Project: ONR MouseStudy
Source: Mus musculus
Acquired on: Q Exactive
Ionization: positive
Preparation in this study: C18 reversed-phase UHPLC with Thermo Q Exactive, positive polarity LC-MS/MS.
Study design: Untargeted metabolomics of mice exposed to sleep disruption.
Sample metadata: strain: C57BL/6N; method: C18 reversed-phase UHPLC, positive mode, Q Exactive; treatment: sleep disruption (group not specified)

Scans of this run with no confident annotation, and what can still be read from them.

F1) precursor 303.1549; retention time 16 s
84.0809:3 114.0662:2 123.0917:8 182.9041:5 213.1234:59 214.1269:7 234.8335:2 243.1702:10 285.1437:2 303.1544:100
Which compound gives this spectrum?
Likely formula C13H22N2O6 ([M+H]+, ion C13H23N2O6+). A better scan would help confirm this. (p = 0.78).
Peak formulas, by exact mass: 84.0809 C5H10N+; 123.0917 C7H11N2+; 213.1234 C10H17N2O3+; 303.1544 C13H23N2O6+ precursor

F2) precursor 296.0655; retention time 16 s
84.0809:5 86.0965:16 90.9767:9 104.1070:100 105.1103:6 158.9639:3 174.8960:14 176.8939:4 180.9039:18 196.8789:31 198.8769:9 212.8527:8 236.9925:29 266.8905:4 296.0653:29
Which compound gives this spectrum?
Tentatively Glycero-3-phosphocholine, C[N+](C)(C)CCOP(=O)([O-])OCC(O)CO (C8H20NO6P, [M+K]+). A better scan would help confirm this. (p = 0.54).
Peak formulas, by exact mass: 84.0809 C5H10N+; 86.0965 C5H12N+; 104.1070 C5H14NO+; 236.9925 C5H11KO6P+; 296.0653 C8H20KNO6P+ precursor
Ranked candidates for C8H20NO6P [M+K]+: 54% Glycero-3-phosphocholine, C[N+](C)(C)CCOP(=O)([O-])OCC(O)CO; 46% something else

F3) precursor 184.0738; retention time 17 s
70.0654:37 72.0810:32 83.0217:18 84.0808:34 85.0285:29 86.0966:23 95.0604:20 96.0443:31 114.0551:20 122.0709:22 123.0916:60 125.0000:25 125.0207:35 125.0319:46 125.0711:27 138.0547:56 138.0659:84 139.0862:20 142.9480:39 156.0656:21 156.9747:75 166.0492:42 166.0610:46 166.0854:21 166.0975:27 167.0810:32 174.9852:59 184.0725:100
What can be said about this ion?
Tentative composition C5H15NO4P+. The call may need more than this one scan.

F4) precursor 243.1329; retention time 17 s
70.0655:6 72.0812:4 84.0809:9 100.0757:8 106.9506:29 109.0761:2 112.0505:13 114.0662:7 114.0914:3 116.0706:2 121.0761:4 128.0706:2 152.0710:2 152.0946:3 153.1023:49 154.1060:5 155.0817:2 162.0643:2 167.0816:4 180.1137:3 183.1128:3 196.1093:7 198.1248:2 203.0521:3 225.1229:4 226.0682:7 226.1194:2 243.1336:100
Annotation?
By mass alone: 121.0761 C7H9N2+, 116.0706 C5H10NO2+, 84.0809 C5H10N+, 72.0812 C4H10N+, 70.0655 C4H8N+. Commonly read as 84.0809 (lysine or pipecolate immonium), though other structures fit. Formula: undetermined. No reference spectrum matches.

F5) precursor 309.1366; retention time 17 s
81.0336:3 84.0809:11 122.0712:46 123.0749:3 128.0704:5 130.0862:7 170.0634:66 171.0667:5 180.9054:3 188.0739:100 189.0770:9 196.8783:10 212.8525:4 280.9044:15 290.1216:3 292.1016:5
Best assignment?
Likely Cc1ncc(C[n+]2c(CCO)sc(CCO)c2C)c(N)n1 (C14H21N4O2S, [M]+). (p = 0.72).
Peak formulas, by exact mass: 84.0809 C5H10N+; 122.0712 C6H8N3+ from *Cc1cnc(C)nc1N; 128.0704 C6H10NO2+; 130.0862 C6H12NO2+; 170.0634 C8H12NOS+; 188.0739 C8H14NO2S+
Ranked candidates for C14H21N4O2S [M]+: 72% Cc1ncc(C[n+]2c(CCO)sc(CCO)c2C)c(N)n1; 28% something else

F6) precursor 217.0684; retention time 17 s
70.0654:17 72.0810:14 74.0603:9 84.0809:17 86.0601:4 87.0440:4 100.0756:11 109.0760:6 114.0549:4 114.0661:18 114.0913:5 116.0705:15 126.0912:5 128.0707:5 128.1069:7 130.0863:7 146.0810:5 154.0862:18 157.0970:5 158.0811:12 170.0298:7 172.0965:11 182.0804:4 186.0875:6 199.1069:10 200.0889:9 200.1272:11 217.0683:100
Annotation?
By mass alone: 114.0549 C5H8NO2+, 109.0760 C6H9N2+, 87.0440 C4H7O2+, 86.0601 C4H8NO+, 74.0603 C3H8NO+, 70.0654 C4H8N+. Commonly read as 70.0654 (proline immonium), though other structures fit. Formula: undetermined. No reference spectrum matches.

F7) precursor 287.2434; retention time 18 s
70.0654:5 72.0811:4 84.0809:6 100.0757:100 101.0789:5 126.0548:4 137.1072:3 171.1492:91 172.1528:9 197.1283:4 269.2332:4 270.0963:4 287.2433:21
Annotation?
Likely N1,N12-Diacetylspermine, CC(=O)NCCCNCCCCNCCCNC(C)=O (C14H30N4O2, [M+H]+). Class: Carboximidic acids and derivatives. (p = 0.72).
Peak formulas, by exact mass: 70.0654 C4H8N+; 84.0809 C5H10N+; 100.0757 C5H10NO+ from *CCCNC(C)=O; 126.0548 C6H8NO2+; 171.1492 C9H19N2O+ from *CCCCNCCCNC(C)=O; 269.2332 C14H29N4O+; 287.2433 C14H31N4O2+ precursor
Ranked candidates for C14H30N4O2 [M+H]+: 72% N1,N12-Diacetylspermine, CC(=O)NCCCNCCCCNCCCNC(C)=O; 28% something else

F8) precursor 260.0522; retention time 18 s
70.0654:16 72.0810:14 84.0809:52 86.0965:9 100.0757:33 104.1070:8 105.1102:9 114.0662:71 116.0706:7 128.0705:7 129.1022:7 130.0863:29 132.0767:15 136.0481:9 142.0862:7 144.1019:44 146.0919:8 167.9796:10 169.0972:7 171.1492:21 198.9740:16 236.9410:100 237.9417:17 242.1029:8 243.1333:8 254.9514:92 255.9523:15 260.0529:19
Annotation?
By mass alone: 116.0706 C5H10NO2+, 104.1070 C5H14NO+, 72.0810 C4H10N+, 70.0654 C4H8N+. Commonly read as 70.0654 (proline immonium), though other structures fit. Formula: undetermined. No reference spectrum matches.

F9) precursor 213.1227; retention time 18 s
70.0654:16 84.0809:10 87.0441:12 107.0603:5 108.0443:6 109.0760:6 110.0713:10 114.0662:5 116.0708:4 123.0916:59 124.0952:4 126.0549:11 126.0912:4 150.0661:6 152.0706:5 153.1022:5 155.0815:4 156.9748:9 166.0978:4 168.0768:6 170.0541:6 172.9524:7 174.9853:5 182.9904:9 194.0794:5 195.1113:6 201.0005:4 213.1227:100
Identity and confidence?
Likely formula C10H16N2O3 ([M+H]+, ion C10H17N2O3+). (p = 0.81).
Peak formulas, by exact mass: 70.0654 C4H8N+; 84.0809 C5H10N+; 87.0441 C4H7O2+; 107.0603 C6H7N2+; 108.0443 C6H6NO+; 109.0760 C6H9N2+; 116.0708 C5H10NO2+; 123.0916 C7H11N2+; 126.0549 C6H8NO2+; 126.0912 C7H12NO+; 152.0706 C8H10NO2+; 153.1022 C8H13N2O+; 155.0815 C7H11N2O2+; 213.1227 C10H17N2O3+ precursor
Ranked candidates for C10H16N2O3 [M+H]+: 45% Pro-Pro, O=C(O)C1CCCN1C(=O)C1CCCN1; 55% something else

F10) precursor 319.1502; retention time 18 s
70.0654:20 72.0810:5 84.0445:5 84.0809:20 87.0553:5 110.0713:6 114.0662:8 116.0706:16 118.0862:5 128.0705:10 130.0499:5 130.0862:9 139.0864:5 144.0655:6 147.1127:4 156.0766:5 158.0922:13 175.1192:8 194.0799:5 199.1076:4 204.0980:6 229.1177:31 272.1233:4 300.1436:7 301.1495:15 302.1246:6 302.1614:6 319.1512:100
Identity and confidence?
Tentative composition C13H23N2O7+. A better scan would help confirm this. (p = 0.73).
Peak formulas, by exact mass: 70.0654 C4H8N+; 72.0810 C4H10N+; 84.0445 C4H6NO+; 84.0809 C5H10N+; 87.0553 C3H7N2O+; 116.0706 C5H10NO2+; 118.0862 C5H12NO2+; 128.0705 C6H10NO2+; 130.0499 C5H8NO3+; 130.0862 C6H12NO2+; 139.0864 C7H11N2O+; 144.0655 C6H10NO3+; 147.1127 C6H15N2O2+; 199.1076 C9H15N2O3+; 229.1177 C10H17N2O4+; 302.1246 C13H20NO7+; 319.1512 C13H23N2O7+ precursor

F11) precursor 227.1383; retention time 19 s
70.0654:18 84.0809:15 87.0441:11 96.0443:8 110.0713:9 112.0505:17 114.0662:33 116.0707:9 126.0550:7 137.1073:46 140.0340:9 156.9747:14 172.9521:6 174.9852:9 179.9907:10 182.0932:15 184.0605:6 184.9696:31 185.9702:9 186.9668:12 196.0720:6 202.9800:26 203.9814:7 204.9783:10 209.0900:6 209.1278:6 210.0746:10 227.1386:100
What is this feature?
Composition C11H19N2O3+; not identified further. A better scan would help confirm this.

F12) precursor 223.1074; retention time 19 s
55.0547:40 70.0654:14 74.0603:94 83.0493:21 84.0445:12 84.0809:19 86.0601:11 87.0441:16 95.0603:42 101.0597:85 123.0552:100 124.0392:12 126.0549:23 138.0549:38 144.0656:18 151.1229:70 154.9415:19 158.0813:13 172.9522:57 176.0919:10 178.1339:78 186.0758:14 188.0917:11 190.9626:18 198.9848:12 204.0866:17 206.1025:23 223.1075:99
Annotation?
Tentative composition C11H15N2O3+. (p = 0.53).
Peak formulas, by exact mass: 55.0547 C4H7+; 70.0654 C4H8N+; 74.0603 C3H8NO+; 83.0493 C5H7O+; 84.0445 C4H6NO+; 84.0809 C5H10N+; 86.0601 C4H8NO+; 87.0441 C4H7O2+; 95.0603 C5H7N2+; 101.0597 C5H9O2+; 123.0552 C6H7N2O+; 124.0392 C6H6NO2+; 126.0549 C6H8NO2+; 138.0549 C7H8NO2+; 144.0656 C6H10NO3+; 151.1229 C9H15N2+; 158.0813 C7H12NO3+; 223.1075 C11H15N2O3+ precursor

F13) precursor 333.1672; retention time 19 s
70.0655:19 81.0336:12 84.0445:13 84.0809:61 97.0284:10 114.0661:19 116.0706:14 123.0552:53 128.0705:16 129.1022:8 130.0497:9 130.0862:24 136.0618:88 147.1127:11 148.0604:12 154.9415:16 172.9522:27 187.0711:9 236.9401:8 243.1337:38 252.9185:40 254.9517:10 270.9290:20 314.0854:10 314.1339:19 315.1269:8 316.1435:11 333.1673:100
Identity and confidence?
By mass alone: 147.1127 C6H15N2O2+, 130.0497 C5H8NO3+, 116.0706 C5H10NO2+, 84.0809 C5H10N+, 84.0445 C4H6NO+, 70.0655 C4H8N+. Commonly read as 84.0809 (lysine or pipecolate immonium), 70.0655 (proline immonium), though other structures fit. Tentative formulas, best first: C15H21N6O3+, score 0.25. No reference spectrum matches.

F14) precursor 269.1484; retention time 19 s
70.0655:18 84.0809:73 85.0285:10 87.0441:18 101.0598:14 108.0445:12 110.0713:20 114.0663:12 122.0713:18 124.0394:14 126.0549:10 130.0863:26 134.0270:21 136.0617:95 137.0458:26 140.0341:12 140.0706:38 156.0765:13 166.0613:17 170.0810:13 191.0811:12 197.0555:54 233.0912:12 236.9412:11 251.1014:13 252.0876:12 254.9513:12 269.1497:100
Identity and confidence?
By mass alone: 140.0341 C6H6NO3+, 124.0394 C6H6NO2+, 108.0445 C6H6NO+, 87.0441 C4H7O2+, 85.0285 C4H5O2+, 84.0809 C5H10N+, 70.0655 C4H8N+. Commonly read as 84.0809 (lysine or pipecolate immonium), 70.0655 (proline immonium), though other structures fit. Formula: undetermined. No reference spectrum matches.

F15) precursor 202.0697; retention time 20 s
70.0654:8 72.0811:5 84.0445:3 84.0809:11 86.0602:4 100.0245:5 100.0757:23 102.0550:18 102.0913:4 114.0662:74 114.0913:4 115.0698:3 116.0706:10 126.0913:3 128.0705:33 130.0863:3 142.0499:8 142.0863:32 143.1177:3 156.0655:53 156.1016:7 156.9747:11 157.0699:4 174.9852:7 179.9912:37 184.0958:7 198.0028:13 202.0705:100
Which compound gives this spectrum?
Likely formula C8H11NO5 ([M+H]+, ion C8H12NO5+). Class: Carboxylic acids and derivatives. (p = 0.75).
Peak formulas, by exact mass: 70.0654 C4H8N+; 72.0811 C4H10N+; 84.0445 C4H6NO+; 84.0809 C5H10N+; 86.0602 C4H8NO+; 100.0757 C5H10NO+; 102.0550 C4H8NO2+; 102.0913 C5H12NO+; 114.0913 C6H12NO+; 128.0705 C6H10NO2+; 130.0863 C6H12NO2+; 142.0499 C6H8NO3+; 156.0655 C7H10NO3+; 202.0705 C8H12NO5+ precursor

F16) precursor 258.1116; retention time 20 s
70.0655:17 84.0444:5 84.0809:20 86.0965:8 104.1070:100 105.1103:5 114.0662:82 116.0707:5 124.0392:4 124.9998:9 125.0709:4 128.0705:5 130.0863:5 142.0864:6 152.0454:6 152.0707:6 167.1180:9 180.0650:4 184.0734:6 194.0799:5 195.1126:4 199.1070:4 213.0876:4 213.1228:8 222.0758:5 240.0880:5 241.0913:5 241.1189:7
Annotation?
Tentative composition C8H21NO6P+. A better scan would help confirm this. (p = 0.78).
Peak formulas, by exact mass: 70.0655 C4H8N+; 84.0444 C4H6NO+; 84.0809 C5H10N+; 86.0965 C5H12N+; 104.1070 C5H14NO+; 124.9998 C2H6O4P+; 128.0705 C6H10NO2+; 130.0863 C6H12NO2+; 142.0864 C7H12NO2+; 152.0707 C8H10NO2+; 184.0734 C5H15NO4P+

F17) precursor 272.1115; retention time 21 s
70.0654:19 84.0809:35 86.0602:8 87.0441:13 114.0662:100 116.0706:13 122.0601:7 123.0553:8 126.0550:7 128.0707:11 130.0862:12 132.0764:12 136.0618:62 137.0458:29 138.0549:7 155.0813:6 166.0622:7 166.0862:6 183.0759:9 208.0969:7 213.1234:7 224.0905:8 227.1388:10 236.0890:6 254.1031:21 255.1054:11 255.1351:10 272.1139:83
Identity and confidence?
By mass alone: 116.0706 C5H10NO2+, 87.0441 C4H7O2+, 86.0602 C4H8NO+, 84.0809 C5H10N+, 70.0654 C4H8N+. Commonly read as 84.0809 (lysine or pipecolate immonium), 70.0654 (proline immonium), though other structures fit. Formula: undetermined. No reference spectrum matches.

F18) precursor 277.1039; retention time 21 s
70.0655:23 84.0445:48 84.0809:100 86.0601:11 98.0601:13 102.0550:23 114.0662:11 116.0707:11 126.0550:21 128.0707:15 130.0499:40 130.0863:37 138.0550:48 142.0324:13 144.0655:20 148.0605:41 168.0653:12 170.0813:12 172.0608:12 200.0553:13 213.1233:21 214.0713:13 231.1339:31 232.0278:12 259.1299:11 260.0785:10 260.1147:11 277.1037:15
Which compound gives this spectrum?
[M+H]+ of C10H16N2O7; a weak lead is .gamma.-Glutamyl-L-glutamic Acid, NC(CCC(=O)NC(CCC(=O)O)C(=O)O)C(=O)O or something close to it. Class: Carboxylic acids and derivatives. (p = 0.67).
Peak formulas, by exact mass: 70.0655 C4H8N+; 84.0445 C4H6NO+; 84.0809 C5H10N+; 86.0601 C4H8NO+; 98.0601 C5H8NO+; 102.0550 C4H8NO2+; 116.0707 C5H10NO2+; 126.0550 C6H8NO2+; 128.0707 C6H10NO2+; 130.0499 C5H8NO3+; 130.0863 C6H12NO2+; 138.0550 C7H8NO2+; 144.0655 C6H10NO3+; 148.0605 C5H10NO4+; 168.0653 C8H10NO3+; 170.0813 C8H12NO3+; 172.0608 C7H10NO4+; 200.0553 C8H10NO5+; 214.0713 C9H12NO5+; 277.1037 C10H17N2O7+ precursor
Ranked candidates for C10H16N2O7 [M+H]+: 35% .gamma.-Glutamyl-L-glutamic Acid, NC(CCC(=O)NC(CCC(=O)O)C(=O)O)C(=O)O; 6% Glu-glu, NC(CCC(=O)O)C(=O)NC(CCC(=O)O)C(=O)O; 4% 2-[(4-amino-1-carboxy-4-oxobutyl)amino]pentanedioic acid, NC(=O)CCC(NC(CCC(=O)O)C(=O)O)C(=O)O; 55% something else

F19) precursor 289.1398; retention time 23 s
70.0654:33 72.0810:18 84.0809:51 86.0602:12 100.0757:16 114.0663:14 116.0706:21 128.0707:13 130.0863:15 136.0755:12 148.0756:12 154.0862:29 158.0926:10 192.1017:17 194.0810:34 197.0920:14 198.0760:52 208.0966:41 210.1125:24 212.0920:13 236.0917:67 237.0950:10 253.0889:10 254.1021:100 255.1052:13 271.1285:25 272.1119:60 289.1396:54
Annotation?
Likely formula C12H20N2O6 ([M+H]+, ion C12H21N2O6+). (p = 0.73).
Peak formulas, by exact mass: 70.0654 C4H8N+; 72.0810 C4H10N+; 84.0809 C5H10N+; 86.0602 C4H8NO+; 100.0757 C5H10NO+; 116.0706 C5H10NO2+; 128.0707 C6H10NO2+; 130.0863 C6H12NO2+; 136.0755 C8H10NO+; 148.0756 C9H10NO+; 154.0862 C8H12NO2+; 192.1017 C11H14NO2+; 194.0810 C10H12NO3+; 197.0920 C9H13N2O3+; 198.0760 C9H12NO4+; 208.0966 C11H14NO3+; 210.1125 C11H16NO3+; 212.0920 C10H14NO4+; 236.0917 C12H14NO4+; 254.1021 C12H16NO5+; 271.1285 C12H19N2O5+; 272.1119 C12H18NO6+; 289.1396 C12H21N2O6+ precursor
